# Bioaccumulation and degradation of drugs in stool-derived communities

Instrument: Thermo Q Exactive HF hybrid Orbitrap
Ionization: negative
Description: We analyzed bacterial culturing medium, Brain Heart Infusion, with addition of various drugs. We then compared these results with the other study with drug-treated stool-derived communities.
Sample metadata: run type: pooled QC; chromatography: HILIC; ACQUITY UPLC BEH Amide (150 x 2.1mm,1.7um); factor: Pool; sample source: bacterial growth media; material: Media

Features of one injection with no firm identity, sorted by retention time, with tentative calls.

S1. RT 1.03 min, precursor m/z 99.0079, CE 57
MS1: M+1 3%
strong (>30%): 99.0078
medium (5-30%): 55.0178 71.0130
Ion C4H3O3-, likely [M-H]- of C4H4O3; structure open. This scan alone may not settle the call.
Annotated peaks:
  m/z 55.0178 C3H3O- (loss of CO2)
  m/z 71.0130 C3H3O2- (loss of CO)
  m/z 99.0078 precursor
Chance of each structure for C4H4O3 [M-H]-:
  Succinic anhydride, O=C1CCC(=O)O1 0.34
  2-hydroxybuta-2,3-dienoic acid, C=C=C(O)C(=O)O 0.12
  4-oxobut-3-enoic acid, O=C=CCC(=O)O 0.05
  something else 0.49

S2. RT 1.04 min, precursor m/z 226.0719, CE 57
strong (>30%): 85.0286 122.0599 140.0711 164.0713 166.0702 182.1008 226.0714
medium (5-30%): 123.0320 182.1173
Ion formula probably C10H12NO5-. The spectrum may be mixed.
Annotated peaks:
  m/z 85.0286 C4H5O2-
  m/z 122.0599 C7H8NO-
  m/z 123.0320 C6H5NO2-•
  m/z 140.0711 C7H10NO2- (loss of C3H2O3)
  m/z 164.0713 C9H10NO2- (loss of CH2O3)
  m/z 226.0714 precursor

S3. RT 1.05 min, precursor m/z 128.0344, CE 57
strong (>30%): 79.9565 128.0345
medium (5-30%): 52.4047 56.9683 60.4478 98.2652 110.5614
Ion formula probably C5H6NO3-. This scan alone may not settle the call.
